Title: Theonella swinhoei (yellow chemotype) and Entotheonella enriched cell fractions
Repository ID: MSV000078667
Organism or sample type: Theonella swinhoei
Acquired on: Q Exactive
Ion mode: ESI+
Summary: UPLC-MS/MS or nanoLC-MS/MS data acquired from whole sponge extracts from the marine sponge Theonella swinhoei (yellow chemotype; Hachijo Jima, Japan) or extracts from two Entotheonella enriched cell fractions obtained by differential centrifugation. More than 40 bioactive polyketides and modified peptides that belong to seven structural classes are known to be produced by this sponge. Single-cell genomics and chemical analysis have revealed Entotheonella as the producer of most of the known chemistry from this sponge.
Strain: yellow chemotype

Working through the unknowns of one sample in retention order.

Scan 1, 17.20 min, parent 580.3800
MAIN PEAKS (>15%): m/z 173.0945 [C12H13O+] 209.1147 260.1256 [C15H18NO3+] 265.1773 [C16H25O3+] 266.0821 266.1804 320.0924
OTHER PEAKS (<15%): m/z 175.1105 [C12H15O+] 191.1048 [C12H15O2+] 231.1360 232.1311 [C14H18NO2+] 249.1467 [C15H21O3+] 261.1294 267.0848 267.1567 [C15H23O4+] 290.2814 [C20H36N+] 292.0970 321.0954
Result: Best ion formula, uncertain: C32H54NO8+. (p = 0.59)

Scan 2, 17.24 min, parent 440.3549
MAIN PEAKS (>15%): m/z 57.0703 [C4H9+] 71.0856 [C5H11+] 85.1010 [C6H13+] 89.0595 [C4H9O2+] 133.0849 [C6H13O3+]
OTHER PEAKS (<15%): m/z 59.0494 73.0648 [C4H9O+] 83.0853 87.0440 [C4H7O2+] 90.0628 99.1164 107.0697 177.1109
Result: [M+NH4]+ of C22H46O7; a weak lead is CCCCCCCCCCOCCOCCOCCOCCOCCOCCO or something close to it. Class: Organooxygen compounds. (p = 0.53).
Possible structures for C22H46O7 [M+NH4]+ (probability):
- CCCCCCCCCCOCCOCCOCCOCCOCCOCCO, p=0.37
- CC(C)CCCCCCCOCCOCCOCCOCCOCCOCCO, p=0.06
- other, p=0.57

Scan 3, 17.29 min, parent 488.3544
MAIN PEAKS (>15%): m/z 57.0703 [C4H9+ (*C(C)(C)C)] 71.0857 [C5H11+ (*CC(C)(C)C)] 89.0596 121.0641 [C8H9O+] 133.0850 165.0901 [C10H13O2+] 233.1879 [C16H25O+ (*CCOc1ccc(C(C)(C)CC(C)(C)C)cc1)]
OTHER PEAKS (<15%): m/z 73.0284 [C3H5O2+] 82.9892 85.1010 [C6H13+] 87.0443 122.0674 147.0794 [C10H11O+] 149.0941 166.0932 209.1152 234.1894 277.2128
Result: [M+NH4]+ of C26H46O7, probably CC(C)(C)CC(C)(C)c1ccc(OCCOCCOCCOCCOCCOCCO)cc1. (p = 0.76).
Possible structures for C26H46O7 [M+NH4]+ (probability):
- CC(C)(C)CC(C)(C)c1ccc(OCCOCCOCCOCCOCCOCCO)cc1, p=0.76
- other, p=0.24

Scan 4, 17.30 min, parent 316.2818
MAIN PEAKS (>15%): m/z 88.0755 [C4H10NO+] 106.0858 [C4H12NO2+] 255.2296 [C16H31O2+ (loss of C2H7NO)]
OTHER PEAKS (<15%): m/z 57.0703 [C4H9+] 70.0654 [C4H8N+] 71.0858 92.0370 95.0854 107.0889 109.1007 256.2332 298.2724
Result: [M+H]+ of C18H37NO3; a weak lead is N,N-bis(2-hydroxyethyl)tetradecanamide, CCCCCCCCCCCCCC(=O)N(CCO)CCO or something close to it. (p = 0.56).
Possible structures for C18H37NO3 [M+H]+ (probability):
- N,N-bis(2-hydroxyethyl)tetradecanamide, CCCCCCCCCCCCCC(=O)N(CCO)CCO, p=0.56
- other, p=0.44

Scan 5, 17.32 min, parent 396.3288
MAIN PEAKS (>15%): m/z 57.0702 [C4H9+] 71.0856 [C5H11+] 85.1010 [C6H13+] 89.0595 [C4H9O2+] 133.0849 [C6H13O3+]
OTHER PEAKS (<15%): m/z 73.0649 [C4H9O+] 83.0854 86.1043 90.0628 99.1164 101.0593 107.0699 177.1110
Result: [M+NH4]+ of C20H42O6; a weak lead is 2-[2-[2-[2-(2-decoxyethoxy)ethoxy]ethoxy]ethoxy]ethanol, CCCCCCCCCCOCCOCCOCCOCCOCCO or something close to it. (p = 0.52).
Possible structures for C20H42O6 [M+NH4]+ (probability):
- 2-[2-[2-[2-(2-decoxyethoxy)ethoxy]ethoxy]ethoxy]ethanol, CCCCCCCCCCOCCOCCOCCOCCOCCO, p=0.32
- CCCCC(C)CCCCOCCOCCOCCOCCOCCO, p=0.06
- CCCCCCC(C)CCOCCOCCOCCOCCOCCO, p=0.05
- CC(C)CCCCCCCOCCOCCOCCOCCOCCO, p=0.04
- CCCCCC(C)CCCOCCOCCOCCOCCOCCO, p=0.04
- other, p=0.49

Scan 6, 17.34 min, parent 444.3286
MAIN PEAKS (>15%): m/z 57.0703 [C4H9+ (*C(C)(C)C)] 89.0595 121.0640 [C8H9O+] 133.0850 165.0895 [C10H13O2+] 233.1874
OTHER PEAKS (<15%): m/z 59.0494 71.0857 [C5H11+ (*CC(C)(C)C)] 73.0285 [C3H5O2+] 82.9891 87.0436 [C4H7O2+] 122.0672 147.0788 [C10H11O+] 166.0932 177.1105 209.1153 [C12H17O3+] 234.1911 277.2139
Result: [M+NH4]+ of C24H42O6, probably CC(C)(C)CC(C)(C)c1ccc(OCCOCCOCCOCCOCCO)cc1. (p = 0.73).
Possible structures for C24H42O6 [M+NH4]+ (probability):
- CC(C)(C)CC(C)(C)c1ccc(OCCOCCOCCOCCOCCO)cc1, p=0.73
- other, p=0.27

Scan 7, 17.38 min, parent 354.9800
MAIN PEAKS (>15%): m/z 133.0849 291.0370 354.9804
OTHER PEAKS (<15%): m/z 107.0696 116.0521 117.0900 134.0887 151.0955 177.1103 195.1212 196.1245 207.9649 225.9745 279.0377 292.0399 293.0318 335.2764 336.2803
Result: By mass alone: 133.0849 C6H13O3+, 117.0900 C6H13O2+, 107.0696 C4H11O3+.

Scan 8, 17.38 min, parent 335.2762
MAIN PEAKS (>15%): m/z 57.0703 [C4H9+] 71.0857 [C5H11+] 85.1010 [C6H13+] 89.0596
OTHER PEAKS (<15%): m/z 59.0496 69.0706 73.0651 83.0855 92.0440 107.0703 133.0845 331.0110
Result: [M+H]+ of C18H38O5; a weak lead is 2-[2-[2-(2-decoxyethoxy)ethoxy]ethoxy]ethanol, CCCCCCCCCCOCCOCCOCCOCCO or something close to it. (p = 0.53).
Possible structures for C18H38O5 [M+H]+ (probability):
- 2-[2-[2-(2-decoxyethoxy)ethoxy]ethoxy]ethanol, CCCCCCCCCCOCCOCCOCCOCCO, p=0.40
- other, p=0.60

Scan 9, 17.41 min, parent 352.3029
MAIN PEAKS (>15%): m/z 57.0702 [C4H9+] 71.0857 [C5H11+] 85.1011 [C6H13+] 89.0595 133.0849
OTHER PEAKS (<15%): m/z 59.0494 [C3H7O+] 73.0649 83.0854 [C6H11+] 86.1045 87.0440 [C4H7O2+] 90.0627 99.1166 107.0696 [C4H11O3+] 151.0954 177.1108 195.1209 [C8H19O5+ (loss of C10H23N)] 291.0358
Result: [M+NH4]+ of C18H38O5; a weak lead is 2-[2-[2-(2-decoxyethoxy)ethoxy]ethoxy]ethanol, CCCCCCCCCCOCCOCCOCCOCCO or something close to it. (p = 0.53).
Possible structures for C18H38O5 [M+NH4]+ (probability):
- 2-[2-[2-(2-decoxyethoxy)ethoxy]ethoxy]ethanol, CCCCCCCCCCOCCOCCOCCOCCO, p=0.35
- 2-[2-[2-[2-(8-methylnonoxy)ethoxy]ethoxy]ethoxy]ethanol, CC(C)CCCCCCCOCCOCCOCCOCCO, p=0.08
- other, p=0.57

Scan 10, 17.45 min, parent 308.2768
MAIN PEAKS (>15%): m/z 57.0702 [C4H9+] 71.0857 [C5H11+] 85.1010 [C6H13+] 89.0595
OTHER PEAKS (<15%): m/z 59.0494 [C3H7O+] 82.9891 83.0854 90.0629 99.1166 101.0593 [C5H9O2+] 107.0695 [C4H11O3+] 133.0850 151.0951 [C6H15O4+ (loss of C10H23N)]
Result: [M+NH4]+ of C16H34O4; a weak lead is 2-[2-(2-decoxyethoxy)ethoxy]ethanol, CCCCCCCCCCOCCOCCOCCO or something close to it. Class: Organooxygen compounds. (p = 0.51).
Possible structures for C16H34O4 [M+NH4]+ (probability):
- 2-[2-(2-decoxyethoxy)ethoxy]ethanol, CCCCCCCCCCOCCOCCOCCO, p=0.39
- 2-[2-(2-decan-2-yloxyethoxy)ethoxy]ethanol, CCCCCCCCC(C)OCCOCCOCCO, p=0.18
- other, p=0.43

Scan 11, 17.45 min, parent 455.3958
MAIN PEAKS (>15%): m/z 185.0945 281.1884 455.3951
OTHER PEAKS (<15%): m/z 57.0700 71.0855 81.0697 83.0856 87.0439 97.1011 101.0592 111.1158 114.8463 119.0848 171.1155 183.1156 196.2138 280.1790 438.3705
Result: Losses from the precursor: NH3 to 438.3705. By mass alone: 171.1155 C13H15+, 119.0848 C9H11+, 111.1158 C8H15+, 101.0592 C5H9O2+, 97.1011 C7H13+, 87.0439 C4H7O2+, 83.0856 C6H11+, 81.0697 C6H9+, 71.0855 C5H11+, 57.0700 C4H9+.

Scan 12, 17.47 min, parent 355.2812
MAIN PEAKS (>15%): m/z 57.0703 [C4H9+] 59.0494 [C3H7O+] 87.0439 [C4H7O2+] 89.0595 121.0641 [C8H9O+] 133.0849 165.0896 [C10H13O2+ (loss of C11H26O2)] 227.1251
OTHER PEAKS (<15%): m/z 71.0857 [C5H11+] 73.0284 [C3H5O2+] 81.0697 [C6H9+] 83.0857 [C6H11+] 93.0695 [C7H9+] 95.0851 [C7H11+] 99.0799 [C6H11O+] 109.1006 [C8H13+] 137.0584 [C8H9O2+] 139.0739 [C8H11O2+]
Result: Best ion formula, uncertain: C21H39O4+. (p = 0.56)

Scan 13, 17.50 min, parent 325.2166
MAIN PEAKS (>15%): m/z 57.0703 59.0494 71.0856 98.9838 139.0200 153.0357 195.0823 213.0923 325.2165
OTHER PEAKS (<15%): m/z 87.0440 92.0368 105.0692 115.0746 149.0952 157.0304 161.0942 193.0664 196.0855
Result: By mass alone: 115.0746 C6H11O2+, 105.0692 C8H9+, 87.0440 C4H7O2+, 71.0856 C5H11+, 59.0494 C3H7O+.

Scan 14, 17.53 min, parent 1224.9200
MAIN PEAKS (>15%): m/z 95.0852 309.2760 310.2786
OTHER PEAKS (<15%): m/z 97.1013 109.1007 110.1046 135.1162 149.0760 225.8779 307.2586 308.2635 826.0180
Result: By mass alone: 109.1007 C8H13+, 95.0852 C7H11+.

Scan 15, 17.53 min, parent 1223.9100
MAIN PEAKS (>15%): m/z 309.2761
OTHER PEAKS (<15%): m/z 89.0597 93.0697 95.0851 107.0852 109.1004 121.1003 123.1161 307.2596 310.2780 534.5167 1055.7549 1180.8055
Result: By mass alone: 109.1004 C8H13+, 95.0851 C7H11+.

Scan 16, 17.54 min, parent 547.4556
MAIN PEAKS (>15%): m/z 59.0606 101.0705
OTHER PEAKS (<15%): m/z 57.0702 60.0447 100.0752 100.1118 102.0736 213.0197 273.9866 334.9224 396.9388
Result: By mass alone: 101.0705 C4H9N2O+, 100.0752 C5H10NO+, 60.0447 C2H6NO+, 59.0606 C2H7N2+.

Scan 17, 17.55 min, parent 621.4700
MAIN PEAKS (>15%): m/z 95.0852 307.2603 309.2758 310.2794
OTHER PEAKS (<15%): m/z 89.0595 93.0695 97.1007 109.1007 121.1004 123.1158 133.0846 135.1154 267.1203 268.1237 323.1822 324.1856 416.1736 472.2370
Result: Best ion formula, uncertain: C33H66NO9+. The selected precursor is its M+1 isotope peak. (p = 0.71)

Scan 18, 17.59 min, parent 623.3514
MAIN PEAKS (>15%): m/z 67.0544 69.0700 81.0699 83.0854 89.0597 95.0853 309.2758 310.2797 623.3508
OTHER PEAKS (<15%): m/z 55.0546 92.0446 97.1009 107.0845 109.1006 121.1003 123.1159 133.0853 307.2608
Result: By mass alone: 133.0853 C6H13O3+, 121.1003 C9H13+, 109.1006 C8H13+, 97.1009 C7H13+, 95.0853 C7H11+, 89.0597 C4H9O2+, 83.0854 C6H11+, 81.0699 C6H9+, 69.0700 C5H9+, 67.0544 C5H7+, 55.0546 C4H7+.

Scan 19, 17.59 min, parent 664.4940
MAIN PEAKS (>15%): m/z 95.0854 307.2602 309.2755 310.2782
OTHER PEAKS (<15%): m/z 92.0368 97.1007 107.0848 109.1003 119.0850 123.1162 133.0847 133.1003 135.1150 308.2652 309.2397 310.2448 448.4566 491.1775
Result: Ion C35H70NO10+, likely [M+NH4]+ of C35H66O10; structure open. Some main peaks are unassigned, so the spectrum may be mixed.

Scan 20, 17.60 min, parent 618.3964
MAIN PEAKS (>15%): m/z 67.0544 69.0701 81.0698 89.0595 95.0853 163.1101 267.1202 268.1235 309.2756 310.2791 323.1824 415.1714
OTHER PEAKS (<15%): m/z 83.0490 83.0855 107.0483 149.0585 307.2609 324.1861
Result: By mass alone: 107.0483 C7H7O+, 95.0853 C7H11+, 89.0595 C4H9O2+, 83.0855 C6H11+, 83.0490 C5H7O+, 81.0698 C6H9+, 69.0701 C5H9+, 67.0544 C5H7+.

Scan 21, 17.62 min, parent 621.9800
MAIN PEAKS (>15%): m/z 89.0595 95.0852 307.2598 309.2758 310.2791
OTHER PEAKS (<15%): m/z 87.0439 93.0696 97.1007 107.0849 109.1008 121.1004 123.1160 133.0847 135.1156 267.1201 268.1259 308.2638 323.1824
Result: By mass alone: 121.1004 C9H13+, 109.1008 C8H13+, 97.1007 C7H13+, 95.0852 C7H11+, 89.0595 C4H9O2+.

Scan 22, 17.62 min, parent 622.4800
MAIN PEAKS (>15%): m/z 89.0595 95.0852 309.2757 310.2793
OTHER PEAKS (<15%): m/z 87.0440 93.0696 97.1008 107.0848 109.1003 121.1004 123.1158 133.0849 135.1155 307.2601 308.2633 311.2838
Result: By mass alone: 133.0849 C6H13O3+, 121.1004 C9H13+, 109.1003 C8H13+, 95.0852 C7H11+, 89.0595 C4H9O2+. Formula candidates: C40H64NO4+, score 0.25.

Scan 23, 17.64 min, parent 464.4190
MAIN PEAKS (>15%): m/z 57.0702 [C4H9+] 71.0856 [C5H11+] 82.9891 [H4O3P+] 85.1010 [C6H13+]
OTHER PEAKS (<15%): m/z 58.0735 72.0889 86.1045 92.0377 99.1164 [C7H15+] 113.1314
Result: Best ion formula, uncertain: C26H59NO3P+. Another ion of the same compound would help confirm this. (p = 0.88)

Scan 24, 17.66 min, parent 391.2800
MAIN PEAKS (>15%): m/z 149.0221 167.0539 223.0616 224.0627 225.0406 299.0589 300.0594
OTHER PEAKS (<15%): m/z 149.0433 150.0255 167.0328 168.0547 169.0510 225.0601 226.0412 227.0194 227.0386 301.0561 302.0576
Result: Likely siloxane background ion. (p = 0.95)

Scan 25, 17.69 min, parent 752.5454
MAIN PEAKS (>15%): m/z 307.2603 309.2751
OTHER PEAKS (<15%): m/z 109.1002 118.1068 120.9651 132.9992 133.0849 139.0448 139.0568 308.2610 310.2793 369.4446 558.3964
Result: By mass alone: 133.0849 C6H13O3+, 109.1002 C8H13+.
